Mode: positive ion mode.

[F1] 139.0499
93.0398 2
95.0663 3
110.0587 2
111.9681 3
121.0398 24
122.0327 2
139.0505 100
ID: Ion C6H7N2O2+, likely [M+H]+ of C6H6N2O2; structure open. This scan alone may not settle the call. Estimated probability 0.91. Elutes at 0.5 min.
Structure candidates for C6H6N2O2 [M+H]+, most likely first: Urocanic acid, O=C(O)C=Cc1cnc[nH]1: 0.44; 2-aminonicotinic acid, Nc1ncccc1C(=O)O: 0.05; 4-aminonicotinic acid, Nc1ccncc1C(=O)O: 0.03; not listed: 0.48
Annotated peaks: 121.0398 C6H5N2O+ (H2O lost); 139.0505 C6H7N2O2+ (precursor)

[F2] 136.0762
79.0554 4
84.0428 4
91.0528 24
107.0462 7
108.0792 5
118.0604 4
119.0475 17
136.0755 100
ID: The ion is C8H10NO+. This scan alone may not settle the call. Elutes at 0.5 min.

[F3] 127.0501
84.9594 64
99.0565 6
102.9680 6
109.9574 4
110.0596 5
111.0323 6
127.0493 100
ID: Tentative composition C5H7N2O2+. This scan alone may not settle the call. Elutes at 0.5 min.

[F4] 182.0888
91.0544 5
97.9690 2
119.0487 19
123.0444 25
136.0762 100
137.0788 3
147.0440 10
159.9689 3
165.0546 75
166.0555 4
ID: Unassigned. Elutes at 0.6 min.

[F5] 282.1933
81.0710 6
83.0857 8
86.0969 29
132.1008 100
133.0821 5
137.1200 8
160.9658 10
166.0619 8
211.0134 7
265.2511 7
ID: Ion C12H28NO6+, likely [M+H]+ of C12H27NO6; structure open. Estimated probability 0.80. Elutes at 0.7 min.
Structure candidates for C12H27NO6 [M+H]+, most likely first: OCCOCCOCCOCCN(CCO)CCO: 0.18; OCCOCCNCCOCCOCCOCCO: 0.07; not listed: 0.75
Annotated peaks: 83.0857 C6H11+ (C6H17NO6 lost); 86.0969 C5H12N+ (C7H16O6 lost); 132.1008 C6H14NO2+ (C6H14O4 lost)

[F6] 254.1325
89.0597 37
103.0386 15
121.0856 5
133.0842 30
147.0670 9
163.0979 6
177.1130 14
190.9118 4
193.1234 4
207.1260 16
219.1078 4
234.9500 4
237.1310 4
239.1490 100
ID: By mass alone: 121.0856 C5H13O3+, 103.0386 C4H7O3+. Elutes at 2.3 min.

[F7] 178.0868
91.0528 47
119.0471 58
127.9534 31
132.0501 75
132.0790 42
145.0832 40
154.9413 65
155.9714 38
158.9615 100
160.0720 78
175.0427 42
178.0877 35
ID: Tentative composition C10H12NO2+. Elutes at 2.5 min.

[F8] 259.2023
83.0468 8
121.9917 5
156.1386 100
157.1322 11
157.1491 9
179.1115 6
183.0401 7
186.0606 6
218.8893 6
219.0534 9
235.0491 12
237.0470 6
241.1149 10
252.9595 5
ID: Tentative formulas, best first: C13H27N2O3+ (score 0.13, explains 29%). By mass alone: 156.1386 C9H18NO+. Elutes at 2.5 min.

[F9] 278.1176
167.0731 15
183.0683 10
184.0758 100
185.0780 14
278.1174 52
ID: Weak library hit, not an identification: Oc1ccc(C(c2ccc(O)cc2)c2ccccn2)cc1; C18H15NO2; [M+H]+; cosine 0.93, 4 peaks. Tentative formulas, best first: C10H20N3O4S+ (score 0.09, explains 100%). Elutes at 2.7 min.

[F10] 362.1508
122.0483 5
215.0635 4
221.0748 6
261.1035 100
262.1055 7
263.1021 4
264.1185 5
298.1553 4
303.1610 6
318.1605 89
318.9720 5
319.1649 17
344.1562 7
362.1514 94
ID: Likely Levofloxacin, CC1COc2c(N3CCN(C)CC3)c(F)cc3c(=O)c(C(=O)O)cn1c23 (C18H20FN3O4, [M+H]+). Likely class: Quinolines and derivatives. Estimated probability 0.86. Elutes at 2.8 min.
Structure candidates for C18H20FN3O4 [M+H]+, most likely first: Levofloxacin, CC1COc2c(N3CCN(C)CC3)c(F)cc3c(=O)c(C(=O)O)cn1c23: 0.86; not listed: 0.14
Annotated peaks: 221.0748 C16H10F+ (C2H11N3O4 lost); 261.1035 C14H14FN2O2+ (C4H7NO2 lost); 263.1021 C13H15N2O4+ (C5H6FN lost); 318.1605 C17H21FN3O2+ (CO2 lost); 362.1514 C18H21FN3O4+ (precursor)

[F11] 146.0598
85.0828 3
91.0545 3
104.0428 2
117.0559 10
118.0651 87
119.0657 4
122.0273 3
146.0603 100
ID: The ion is C9H8NO+. This scan alone may not settle the call. Estimated probability 0.96. Elutes at 3.2 min.
Annotated peaks: 118.0651 C8H8N+ (CO lost); 146.0603 C9H8NO+ (precursor)

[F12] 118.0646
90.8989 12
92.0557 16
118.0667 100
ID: The ion is C8H8N+. This scan alone may not settle the call. Elutes at 3.2 min.

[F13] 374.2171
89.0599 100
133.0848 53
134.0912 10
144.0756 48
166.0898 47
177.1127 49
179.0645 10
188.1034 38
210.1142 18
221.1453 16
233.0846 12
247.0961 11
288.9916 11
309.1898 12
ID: By mass alone: 144.0756 C5H10N3O2+, 89.0599 C4H9O2+. Possible markers: 89.0599 (polyethylene glycol unit). Elutes at 3.4 min.

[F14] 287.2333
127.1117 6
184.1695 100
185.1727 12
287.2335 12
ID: Likely carboxymethyl-dimethyl-[3-(octanoylamino)propyl]azanium, CCCCCCCC(=O)NCCC[N+](C)(C)CC(=O)[O-] (C15H30N2O3, [M+H]+). Estimated probability 0.82. Elutes at 3.5 min.
Structure candidates for C15H30N2O3 [M+H]+, most likely first: carboxymethyl-dimethyl-[3-(octanoylamino)propyl]azanium, CCCCCCCC(=O)NCCC[N+](C)(C)CC(=O)[O-]: 0.82; not listed: 0.18
Annotated peaks: 127.1117 C8H15O+ from *C(=O)CCCCCCC; 184.1695 C11H22NO+ from *CCCNC(=O)CCCCCCC; 287.2335 C15H31N2O3+ (precursor)

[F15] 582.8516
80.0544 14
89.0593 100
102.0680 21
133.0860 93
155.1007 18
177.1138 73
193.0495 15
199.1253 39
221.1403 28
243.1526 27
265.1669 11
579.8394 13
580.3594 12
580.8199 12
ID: By mass alone: 89.0593 C4H9O2+. Possible markers: 89.0593 (polyethylene glycol unit). Elutes at 3.7 min.

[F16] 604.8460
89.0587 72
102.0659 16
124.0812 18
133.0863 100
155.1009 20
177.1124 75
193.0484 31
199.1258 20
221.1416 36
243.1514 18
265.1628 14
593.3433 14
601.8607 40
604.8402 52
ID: By mass alone: 89.0587 C4H9O2+. Possible markers: 89.0587 (polyethylene glycol unit). Elutes at 3.8 min.

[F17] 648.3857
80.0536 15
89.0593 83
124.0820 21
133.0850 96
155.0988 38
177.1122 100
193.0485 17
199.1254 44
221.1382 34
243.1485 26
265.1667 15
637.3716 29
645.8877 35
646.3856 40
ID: By mass alone: 89.0593 C4H9O2+. Possible markers: 89.0593 (polyethylene glycol unit). Elutes at 3.8 min.

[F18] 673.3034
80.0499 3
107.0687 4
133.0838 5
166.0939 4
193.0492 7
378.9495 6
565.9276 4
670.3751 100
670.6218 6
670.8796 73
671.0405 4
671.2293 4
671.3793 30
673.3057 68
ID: The ion is C30H50NaO15+. This ion alone may not settle the call. Some main peaks are unassigned, so the spectrum may be mixed. Elutes at 3.8 min.

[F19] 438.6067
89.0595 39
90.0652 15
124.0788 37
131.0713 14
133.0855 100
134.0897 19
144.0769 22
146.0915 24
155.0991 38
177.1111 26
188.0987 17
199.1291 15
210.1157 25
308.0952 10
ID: By mass alone: 146.0915 C5H12N3O2+, 89.0595 C4H9O2+. Possible markers: 89.0595 (polyethylene glycol unit). Elutes at 3.8 min.

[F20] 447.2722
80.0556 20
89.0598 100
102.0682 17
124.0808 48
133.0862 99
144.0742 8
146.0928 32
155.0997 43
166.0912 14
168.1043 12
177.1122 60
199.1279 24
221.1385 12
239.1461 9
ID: By mass alone: 89.0598 C4H9O2+. Possible markers: 89.0598 (polyethylene glycol unit). Elutes at 3.9 min.

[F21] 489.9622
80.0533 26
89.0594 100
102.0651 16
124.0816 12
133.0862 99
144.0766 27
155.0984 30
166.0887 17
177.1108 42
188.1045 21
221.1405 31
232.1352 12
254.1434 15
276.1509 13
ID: Tentative formulas, best first: C13H18BrKN5O4S2+ (score 0.22, explains 63%). By mass alone: 102.0651 C3H8N3O+, 89.0594 C4H9O2+. Possible markers: 89.0594 (polyethylene glycol unit). Elutes at 3.9 min.

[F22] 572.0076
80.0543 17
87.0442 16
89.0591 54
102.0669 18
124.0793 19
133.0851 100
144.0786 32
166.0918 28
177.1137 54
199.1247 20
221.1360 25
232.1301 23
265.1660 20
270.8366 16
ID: By mass alone: 89.0591 C4H9O2+, 87.0442 C4H7O2+. Possible markers: 89.0591 (polyethylene glycol unit). Elutes at 4.0 min.

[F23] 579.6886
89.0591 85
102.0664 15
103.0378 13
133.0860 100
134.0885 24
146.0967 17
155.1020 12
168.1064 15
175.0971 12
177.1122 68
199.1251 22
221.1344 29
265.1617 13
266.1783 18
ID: By mass alone: 146.0967 C10H12N+, 103.0378 C4H7O3+, 89.0591 C4H9O2+. Possible markers: 89.0591 (polyethylene glycol unit). Elutes at 4.1 min.

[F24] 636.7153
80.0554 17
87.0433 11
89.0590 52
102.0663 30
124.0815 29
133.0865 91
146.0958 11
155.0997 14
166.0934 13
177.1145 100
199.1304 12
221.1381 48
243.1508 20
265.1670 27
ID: By mass alone: 146.0958 C10H12N+, 89.0590 C4H9O2+, 87.0433 C4H7O2+. Possible markers: 89.0590 (polyethylene glycol unit). Elutes at 4.1 min.

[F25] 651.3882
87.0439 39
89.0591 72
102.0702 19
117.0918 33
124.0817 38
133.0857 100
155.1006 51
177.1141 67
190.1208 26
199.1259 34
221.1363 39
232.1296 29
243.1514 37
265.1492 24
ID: By mass alone: 117.0918 C6H13O2+, 89.0591 C4H9O2+, 87.0439 C4H7O2+. Possible markers: 89.0591 (polyethylene glycol unit). Elutes at 4.1 min.

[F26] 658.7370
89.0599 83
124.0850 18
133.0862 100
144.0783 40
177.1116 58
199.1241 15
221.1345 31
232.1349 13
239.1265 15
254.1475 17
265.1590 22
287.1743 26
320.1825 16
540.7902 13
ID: By mass alone: 89.0599 C4H9O2+. Possible markers: 89.0599 (polyethylene glycol unit). Elutes at 4.1 min.

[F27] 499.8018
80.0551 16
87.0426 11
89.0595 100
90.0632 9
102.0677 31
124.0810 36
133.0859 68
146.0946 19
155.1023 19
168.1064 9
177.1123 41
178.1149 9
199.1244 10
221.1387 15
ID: By mass alone: 89.0595 C4H9O2+. Possible markers: 89.0595 (polyethylene glycol unit). Elutes at 4.2 min.

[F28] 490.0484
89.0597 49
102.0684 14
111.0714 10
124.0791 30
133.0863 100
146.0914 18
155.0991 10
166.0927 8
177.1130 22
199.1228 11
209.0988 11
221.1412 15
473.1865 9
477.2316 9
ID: By mass alone: 146.0914 C5H12N3O2+, 89.0597 C4H9O2+. Possible markers: 89.0597 (polyethylene glycol unit). Elutes at 4.2 min.

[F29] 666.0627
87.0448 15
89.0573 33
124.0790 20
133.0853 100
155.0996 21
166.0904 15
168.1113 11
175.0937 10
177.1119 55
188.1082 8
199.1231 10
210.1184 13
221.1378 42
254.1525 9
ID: By mass alone: 87.0448 C4H7O2+. Elutes at 4.2 min.

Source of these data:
Sample origin: Homo sapiens
Instrument: maXis
Study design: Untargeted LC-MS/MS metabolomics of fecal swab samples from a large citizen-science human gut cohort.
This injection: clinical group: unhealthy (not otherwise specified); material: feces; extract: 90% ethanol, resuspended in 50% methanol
Dataset: AmericanGut3K dataset
MassIVE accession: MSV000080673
